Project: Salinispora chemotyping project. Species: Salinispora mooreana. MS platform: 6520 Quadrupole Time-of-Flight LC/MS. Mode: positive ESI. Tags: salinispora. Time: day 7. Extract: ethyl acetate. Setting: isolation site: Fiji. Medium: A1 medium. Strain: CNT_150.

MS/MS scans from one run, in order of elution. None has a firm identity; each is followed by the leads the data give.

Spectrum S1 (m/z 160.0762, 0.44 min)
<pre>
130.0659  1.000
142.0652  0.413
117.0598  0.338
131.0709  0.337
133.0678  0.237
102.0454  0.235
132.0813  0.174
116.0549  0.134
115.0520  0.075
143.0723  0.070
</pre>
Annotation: Tentatively quinolin-4-ylmethanol, OCc1ccnc2ccccc12 (C10H9NO, [M+H]+). This scan alone may not settle the call. (p = 0.55).
Peaks:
- 142.0652: C10H8N+ (loss of H2O)
- 132.0813: C9H10N+ (loss of CO)
- 130.0659: C9H8N+ (loss of CH2O)
- 102.0454: C8H6+•
Structure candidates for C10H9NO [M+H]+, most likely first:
- quinolin-4-ylmethanol, OCc1ccnc2ccccc12 55%
- none of these 45%

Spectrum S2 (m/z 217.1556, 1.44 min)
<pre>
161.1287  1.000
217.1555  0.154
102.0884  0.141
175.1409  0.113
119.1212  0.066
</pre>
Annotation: Formula candidates: C10H21N2O3+ (score 0.29, explains 40%).

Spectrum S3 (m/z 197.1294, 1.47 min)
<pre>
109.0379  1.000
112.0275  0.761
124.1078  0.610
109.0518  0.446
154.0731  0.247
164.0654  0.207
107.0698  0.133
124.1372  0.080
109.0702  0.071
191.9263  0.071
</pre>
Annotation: Tentative composition C10H17N2O2+. Some main peaks are unassigned, so the spectrum may be mixed.

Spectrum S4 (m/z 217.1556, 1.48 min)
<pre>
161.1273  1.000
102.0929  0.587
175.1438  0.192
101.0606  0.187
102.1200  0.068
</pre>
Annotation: Tentative composition C10H21N2O3+. (p = 0.64).
Peaks:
- 175.1438: C8H19N2O2+ (loss of C2H2O)
- 161.1273: C7H17N2O2+ (loss of C3H4O)
- 101.0606: C5H9O2+
Structure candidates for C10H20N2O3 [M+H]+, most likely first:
- CCC(=O)N(O)CCCCCNC(C)=O (in silico) 11%
- none of these 89%

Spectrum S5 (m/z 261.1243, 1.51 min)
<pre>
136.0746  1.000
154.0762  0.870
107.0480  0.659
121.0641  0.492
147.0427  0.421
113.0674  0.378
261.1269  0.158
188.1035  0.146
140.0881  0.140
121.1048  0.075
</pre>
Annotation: Likely cyclo(tyrosyl-prolyl), O=C1NC(Cc2ccc(O)cc2)C(=O)N2CCCC12 or a close isomer (C14H16N2O3, [M+H]+). Likely class: Carboxylic acids and derivatives. (p = 0.73).
Peaks:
- 154.0762: C12H10+•
- 147.0427: C9H7O2+
- 136.0746: C8H10NO+
- 121.0641: C8H9O+
- 107.0480: C7H7O+
Structure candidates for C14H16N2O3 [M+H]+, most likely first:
- cyclo(tyrosyl-prolyl), O=C1NC(Cc2ccc(O)cc2)C(=O)N2CCCC12 39%
- O=C1NC(Cc2cccc(O)c2)C(=O)N2CCCC12 (in silico) 3%
- none of these 58%

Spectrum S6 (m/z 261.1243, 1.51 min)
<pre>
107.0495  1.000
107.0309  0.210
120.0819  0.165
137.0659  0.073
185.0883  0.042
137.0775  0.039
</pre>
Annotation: [M+H]+ of C14H16N2O3; a weak lead is cyclo(tyrosyl-prolyl), O=C1NC(Cc2ccc(O)cc2)C(=O)N2CCCC12 or something close to it. (p = 0.60).
Peaks:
- 107.0495: C7H7O+
Structure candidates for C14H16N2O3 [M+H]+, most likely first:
- cyclo(tyrosyl-prolyl), O=C1NC(Cc2ccc(O)cc2)C(=O)N2CCCC12 60%
- none of these 40%

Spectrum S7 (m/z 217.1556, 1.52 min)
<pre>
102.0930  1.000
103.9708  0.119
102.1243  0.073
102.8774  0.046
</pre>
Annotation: Tentative composition C10H21N2O3+. Some main peaks are unassigned, so the spectrum may be mixed.

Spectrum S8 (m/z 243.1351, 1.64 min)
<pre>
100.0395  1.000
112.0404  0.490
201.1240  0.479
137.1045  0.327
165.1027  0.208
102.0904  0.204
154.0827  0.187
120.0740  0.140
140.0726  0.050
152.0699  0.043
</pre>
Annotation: Tentatively UNII-73HDP58ZFK, CC(=O)N(O)CCCCCN1C(=O)CCC1=O (C11H18N2O4, [M+H]+). This scan alone may not settle the call. (p = 0.62).
Peaks:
- 201.1240: C9H17N2O3+ (loss of C2H2O)
- 165.1027: C9H13N2O+ (loss of C2H6O3)
- 152.0699: C8H10NO2+ (loss of C3H9NO2)
- 102.0904: C5H12NO+
- 100.0395: C4H6NO2+
Structure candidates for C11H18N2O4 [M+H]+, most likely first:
- UNII-73HDP58ZFK, CC(=O)N(O)CCCCCN1C(=O)CCC1=O 62%
- none of these 38%

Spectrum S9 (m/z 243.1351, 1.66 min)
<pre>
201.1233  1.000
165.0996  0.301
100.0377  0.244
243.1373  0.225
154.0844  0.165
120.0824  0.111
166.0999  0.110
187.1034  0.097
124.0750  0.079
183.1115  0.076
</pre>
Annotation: C11H19N2O4+; most likely C11H18N2O4 as [M+H]+. No structure assigned. This scan alone may not settle the call. (p = 0.79).
Peaks:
- 201.1233: C9H17N2O3+ (loss of C2H2O)
- 183.1115: C9H15N2O2+ (loss of C2H4O2)
- 124.0750: C7H10NO+

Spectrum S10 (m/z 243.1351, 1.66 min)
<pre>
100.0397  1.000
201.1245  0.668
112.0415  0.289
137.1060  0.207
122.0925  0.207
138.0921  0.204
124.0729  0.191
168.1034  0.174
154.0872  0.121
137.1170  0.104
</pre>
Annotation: Tentatively UNII-73HDP58ZFK, CC(=O)N(O)CCCCCN1C(=O)CCC1=O (C11H18N2O4, [M+H]+). This scan alone may not settle the call. (p = 0.62).
Peaks:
- 201.1245: C9H17N2O3+ (loss of C2H2O)
- 138.0921: C8H12NO+
- 137.1060: C8H13N2+
- 100.0397: C4H6NO2+
Structure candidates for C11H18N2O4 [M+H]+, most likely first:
- UNII-73HDP58ZFK, CC(=O)N(O)CCCCCN1C(=O)CCC1=O 62%
- none of these 38%

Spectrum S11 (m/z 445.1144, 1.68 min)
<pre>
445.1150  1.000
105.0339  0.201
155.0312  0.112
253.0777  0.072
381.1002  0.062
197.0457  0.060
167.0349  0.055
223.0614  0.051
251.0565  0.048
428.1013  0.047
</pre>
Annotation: Tentative composition C22H21O10+.

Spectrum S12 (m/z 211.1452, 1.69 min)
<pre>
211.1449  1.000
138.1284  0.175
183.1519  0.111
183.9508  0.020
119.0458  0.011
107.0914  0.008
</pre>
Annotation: C11H19N2O2+; most likely C11H18N2O2 as [M+H]+. No structure assigned. Likely class: Carboxylic acids and derivatives. (p = 0.81).
Peaks:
- 211.1449: C11H19N2O2+ (precursor)
- 138.1284: C9H16N+ (loss of C2H3NO2)
Structure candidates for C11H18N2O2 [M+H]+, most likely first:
- Cyclo(proline-leucine), CC(C)CC1NC(=O)C2CCCN2C1=O 40%
- CC(C)C1N=C(O)C2(C)CCCN2C1=O 4%
- none of these 56%

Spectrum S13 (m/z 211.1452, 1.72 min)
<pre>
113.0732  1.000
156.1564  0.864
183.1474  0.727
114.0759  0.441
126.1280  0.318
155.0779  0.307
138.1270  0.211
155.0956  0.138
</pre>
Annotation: Low-mass fragments fit 138.1270 C9H16N+, 126.1280 C8H16N+.

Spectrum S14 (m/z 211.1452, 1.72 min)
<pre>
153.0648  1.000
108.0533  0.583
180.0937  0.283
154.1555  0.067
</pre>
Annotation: C11H19N2O2+; most likely C11H18N2O2 as [M+H]+. No structure assigned. (p = 0.85).
Peaks:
- 153.0648: C7H9N2O2+ (loss of C4H10)

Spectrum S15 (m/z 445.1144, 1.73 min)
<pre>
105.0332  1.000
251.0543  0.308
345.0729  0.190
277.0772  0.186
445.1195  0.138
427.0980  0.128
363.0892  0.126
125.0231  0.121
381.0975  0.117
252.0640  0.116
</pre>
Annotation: [M+H]+ of C22H20O10; a weak lead is Enterocin, COc1cc(C2C3(O)C(O)C4CC2(O)C(O)(C(=O)O4)C3C(=O)c2ccccc2)oc(=O)c1 or something close to it. (p = 0.58).
Peaks:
- 381.0975: C21H17O7+ (loss of CH2O2 + H2O)
- 345.0729: C21H13O5+
- 252.0640: C12H12O6+•
- 251.0543: C12H11O6+
- 125.0231: C6H5O3+
- 105.0332: C7H5O+
Structure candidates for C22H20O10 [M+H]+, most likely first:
- Enterocin, COc1cc(C2C3(O)C(O)C4CC2(O)C(O)(C(=O)O4)C3C(=O)c2ccccc2)oc(=O)c1 43%
- COc1cc(CC(=O)C(O)C2CC(=O)C(O)(CC(=O)c3ccccc3)C(=O)O2)oc(=O)c1 3%
- none of these 54%

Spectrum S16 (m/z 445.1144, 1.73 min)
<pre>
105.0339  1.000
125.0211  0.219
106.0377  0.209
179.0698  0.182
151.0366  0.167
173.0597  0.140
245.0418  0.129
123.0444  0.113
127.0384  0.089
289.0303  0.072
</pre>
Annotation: C22H21O10+; most likely C22H20O10 as [M+H]+. No structure assigned. (p = 0.85).
Peaks:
- 179.0698: C10H11O3+
- 173.0597: C11H9O2+
- 127.0384: C6H7O3+
- 123.0444: C7H7O2+
- 105.0339: C7H5O+
Structure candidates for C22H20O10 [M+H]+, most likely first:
- Enterocin, COc1cc(C2C3(O)C(O)C4CC2(O)C(O)(C(=O)O4)C3C(=O)c2ccccc2)oc(=O)c1 43%
- none of these 57%

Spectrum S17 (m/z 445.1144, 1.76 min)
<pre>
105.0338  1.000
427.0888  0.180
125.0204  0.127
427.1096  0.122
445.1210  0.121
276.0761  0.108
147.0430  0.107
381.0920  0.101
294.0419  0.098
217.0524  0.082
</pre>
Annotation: [M+H]+ of C22H20O10; a weak lead is Enterocin, COc1cc(C2C3(O)C(O)C4CC2(O)C(O)(C(=O)O4)C3C(=O)c2ccccc2)oc(=O)c1 or something close to it. (p = 0.58).
Peaks:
- 276.0761: C18H12O3+•
- 147.0430: C9H7O2+
- 105.0338: C7H5O+
Structure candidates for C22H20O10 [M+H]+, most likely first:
- Enterocin, COc1cc(C2C3(O)C(O)C4CC2(O)C(O)(C(=O)O4)C3C(=O)c2ccccc2)oc(=O)c1 43%
- none of these 57%

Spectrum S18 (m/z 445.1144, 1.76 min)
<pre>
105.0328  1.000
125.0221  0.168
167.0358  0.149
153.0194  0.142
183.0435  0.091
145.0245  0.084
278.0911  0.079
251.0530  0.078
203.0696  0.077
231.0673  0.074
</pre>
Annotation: [M+H]+ of C22H20O10; a weak lead is Enterocin, COc1cc(C2C3(O)C(O)C4CC2(O)C(O)(C(=O)O4)C3C(=O)c2ccccc2)oc(=O)c1 or something close to it. (p = 0.58).
Peaks:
- 251.0530: C12H11O6+
- 203.0696: C12H11O3+
- 183.0435: C12H7O2+
- 125.0221: C6H5O3+
- 105.0328: C7H5O+
Structure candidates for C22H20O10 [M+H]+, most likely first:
- Enterocin, COc1cc(C2C3(O)C(O)C4CC2(O)C(O)(C(=O)O4)C3C(=O)c2ccccc2)oc(=O)c1 43%
- none of these 57%

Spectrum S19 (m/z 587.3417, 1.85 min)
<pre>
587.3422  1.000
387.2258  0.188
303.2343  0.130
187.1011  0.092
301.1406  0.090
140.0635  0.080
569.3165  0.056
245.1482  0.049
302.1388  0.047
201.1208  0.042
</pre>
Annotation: Likely desmethylenylnocardamine, O=C1CCC(=O)N(O)CCCCCNC(=O)CCC(=O)N(O)CCCCNC(=O)CCC(=O)N(O)CCCCCN1 (C26H46N6O9, [M+H]+). (p = 0.77).
Peaks:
- 587.3422: C26H47N6O9+ (precursor)
- 387.2258: C17H31N4O6+
- 245.1482: C11H21N2O4+
Structure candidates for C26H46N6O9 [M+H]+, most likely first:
- desmethylenylnocardamine, O=C1CCC(=O)N(O)CCCCCNC(=O)CCC(=O)N(O)CCCCNC(=O)CCC(=O)N(O)CCCCCN1 77%
- none of these 23%

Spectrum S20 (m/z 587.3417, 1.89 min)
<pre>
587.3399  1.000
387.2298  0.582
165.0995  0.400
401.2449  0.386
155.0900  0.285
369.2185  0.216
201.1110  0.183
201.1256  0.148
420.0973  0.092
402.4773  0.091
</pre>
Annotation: Likely desmethylenylnocardamine, O=C1CCC(=O)N(O)CCCCCNC(=O)CCC(=O)N(O)CCCCNC(=O)CCC(=O)N(O)CCCCCN1 (C26H46N6O9, [M+H]+). (p = 0.77).
Peaks:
- 587.3399: C26H47N6O9+ (precursor)
- 401.2449: C23H33N2O4+
- 201.1110: C10H17O4+
Structure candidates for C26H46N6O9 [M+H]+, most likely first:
- desmethylenylnocardamine, O=C1CCC(=O)N(O)CCCCCNC(=O)CCC(=O)N(O)CCCCNC(=O)CCC(=O)N(O)CCCCCN1 77%
- none of these 23%

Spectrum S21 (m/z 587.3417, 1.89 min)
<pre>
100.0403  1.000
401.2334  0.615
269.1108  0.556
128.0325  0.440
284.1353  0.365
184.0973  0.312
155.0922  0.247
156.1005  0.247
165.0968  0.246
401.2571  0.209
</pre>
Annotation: Likely desmethylenylnocardamine, O=C1CCC(=O)N(O)CCCCCNC(=O)CCC(=O)N(O)CCCCNC(=O)CCC(=O)N(O)CCCCCN1 (C26H46N6O9, [M+H]+). (p = 0.78).
Peaks:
- 401.2571: C15H37N4O8+
- 184.0973: C9H14NO3+
- 165.0968: C4H13N4O3+
- 155.0922: C6H11N4O+
- 100.0403: C4H6NO2+
Structure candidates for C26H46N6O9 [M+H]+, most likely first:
- desmethylenylnocardamine, O=C1CCC(=O)N(O)CCCCCNC(=O)CCC(=O)N(O)CCCCNC(=O)CCC(=O)N(O)CCCCCN1 78%
- none of these 22%

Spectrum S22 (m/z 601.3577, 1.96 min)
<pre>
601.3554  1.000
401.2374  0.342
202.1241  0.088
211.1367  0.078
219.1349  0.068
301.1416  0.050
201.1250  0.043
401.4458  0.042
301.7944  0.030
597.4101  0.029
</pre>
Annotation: Likely deferrioxamine E, O=C1CCC(O)=NCCCCCN(O)C(=O)CCC(O)=NCCCCCN(O)C(=O)CCC(O)=NCCCCCN1O (C27H48N6O9, [M+H]+). (p = 0.83).
Peaks:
- 601.3554: C27H49N6O9+ (precursor)
- 211.1367: C15H17N+•
- 201.1250: C12H15N3+•
Structure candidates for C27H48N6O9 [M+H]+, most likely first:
- deferrioxamine E, O=C1CCC(O)=NCCCCCN(O)C(=O)CCC(O)=NCCCCCN(O)C(=O)CCC(O)=NCCCCCN1O 83%
- none of these 17%

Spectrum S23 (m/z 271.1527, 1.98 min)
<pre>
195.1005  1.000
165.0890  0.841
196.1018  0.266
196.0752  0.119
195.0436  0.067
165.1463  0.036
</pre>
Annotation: No confident match or formula.

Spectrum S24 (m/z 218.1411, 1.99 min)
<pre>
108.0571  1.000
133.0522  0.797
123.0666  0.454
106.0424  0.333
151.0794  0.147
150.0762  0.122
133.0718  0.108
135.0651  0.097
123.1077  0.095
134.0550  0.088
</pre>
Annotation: Tentative composition C11H16N5+. This scan alone may not settle the call. Some main peaks are unassigned, so the spectrum may be mixed.

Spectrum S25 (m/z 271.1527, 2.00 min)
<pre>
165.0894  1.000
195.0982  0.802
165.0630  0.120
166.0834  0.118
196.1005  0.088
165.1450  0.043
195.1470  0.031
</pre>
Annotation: Unassigned.

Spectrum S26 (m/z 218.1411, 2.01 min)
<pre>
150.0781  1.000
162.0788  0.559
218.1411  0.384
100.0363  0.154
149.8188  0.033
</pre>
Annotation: C11H16N5+; most likely C11H15N5 as [M+H]+. No structure assigned. This scan alone may not settle the call. (p = 0.91).
Peaks:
- 218.1411: C11H16N5+ (precursor)
- 150.0781: C6H8N5+ (loss of C5H8)
Structure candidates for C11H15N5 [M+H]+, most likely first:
- 9-methyl-N-(3-methylbut-2-enyl)purin-6-amine, CC(C)=CCNc1ncnc2c1ncn2C 34%
- CC(C)=CCNc1ncnc2c1cnn2C 16%
- N-methyl-N-(3-methylbut-2-enyl)-7H-purin-6-amine, CC(C)=CCN(C)c1ncnc2nc[nH]c12 3%
- 7-methyl-N-(3-methylbut-2-enyl)purin-6-amine, CC(C)=CCNc1ncnc2ncn(C)c12 3%
- none of these 44%

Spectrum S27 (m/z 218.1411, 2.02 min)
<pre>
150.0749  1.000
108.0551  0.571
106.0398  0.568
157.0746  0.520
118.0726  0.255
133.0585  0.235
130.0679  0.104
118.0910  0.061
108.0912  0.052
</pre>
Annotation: C11H16N5+; most likely C11H15N5 as [M+H]+. No structure assigned. This scan alone may not settle the call. (p = 0.92).
Peaks:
- 157.0746: C10H9N2+ (loss of CH7N3)
- 108.0551: C5H6N3+
- 106.0398: C5H4N3+
Structure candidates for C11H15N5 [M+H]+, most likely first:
- 9-methyl-N-(3-methylbut-2-enyl)purin-6-amine, CC(C)=CCNc1ncnc2c1ncn2C 40%
- CC(C)=CCNc1ncnc2c1cnn2C 20%
- 7-methyl-N-(3-methylbut-2-enyl)purin-6-amine, CC(C)=CCNc1ncnc2ncn(C)c12 13%
- none of these 27%

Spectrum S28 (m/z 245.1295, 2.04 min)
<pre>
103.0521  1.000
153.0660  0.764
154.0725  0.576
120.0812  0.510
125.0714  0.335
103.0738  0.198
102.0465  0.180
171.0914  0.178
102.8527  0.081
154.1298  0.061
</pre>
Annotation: The ion is C14H17N2O2+. Likely class: Carboxylic acids and derivatives. (p = 1.00).
Peaks:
- 171.0914: C11H11N2+ (loss of C3H6O2)
- 154.0725: C7H10N2O2+•
- 153.0660: C7H9N2O2+ (loss of C7H8)
- 125.0714: C6H9N2O+
- 120.0812: C8H10N+
- 102.0465: C8H6+•

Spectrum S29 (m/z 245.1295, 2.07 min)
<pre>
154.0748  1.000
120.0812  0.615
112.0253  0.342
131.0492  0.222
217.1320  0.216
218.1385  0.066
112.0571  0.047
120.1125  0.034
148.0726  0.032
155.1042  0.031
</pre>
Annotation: [M+H]+ of C14H16N2O2; a weak lead is cyclo(L-Phe-D-Pro), O=C1NC(Cc2ccccc2)C(=O)N2CCCC12 or something close to it. (p = 0.61).
Peaks:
- 217.1320: C13H17N2O+ (loss of CO)
- 131.0492: C9H7O+
- 120.0812: C8H10N+
- 112.0253: C4H4N2O2+•
Structure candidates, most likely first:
- cyclo(L-Phe-D-Pro), O=C1NC(Cc2ccccc2)C(=O)N2CCCC12 as [M+H]+ 61%
- Prolylyphenylalanine, O=C(O)C(Cc1ccccc1)NC(=O)C1CCCN1 as [M+H-H2O]+ 5%
- CC=C1C(O)=NC(Cc2ccccc2)C(=O)N1C as [M+H]+ (in silico) 4%
- none of these 30%

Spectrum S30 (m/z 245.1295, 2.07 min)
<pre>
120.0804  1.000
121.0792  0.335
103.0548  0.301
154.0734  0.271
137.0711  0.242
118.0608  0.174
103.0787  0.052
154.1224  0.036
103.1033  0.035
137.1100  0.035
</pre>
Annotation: [M+H]+ of C14H16N2O2; a weak lead is cyclo(L-Phe-D-Pro), O=C1NC(Cc2ccccc2)C(=O)N2CCCC12 or something close to it. (p = 0.50).
Peaks:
- 154.0734: C7H10N2O2+•
- 137.0711: C7H9N2O+
- 120.0804: C8H10N+
- 103.0548: C8H7+
Structure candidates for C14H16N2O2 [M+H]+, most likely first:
- cyclo(L-Phe-D-Pro), O=C1NC(Cc2ccccc2)C(=O)N2CCCC12 50%
- none of these 50%
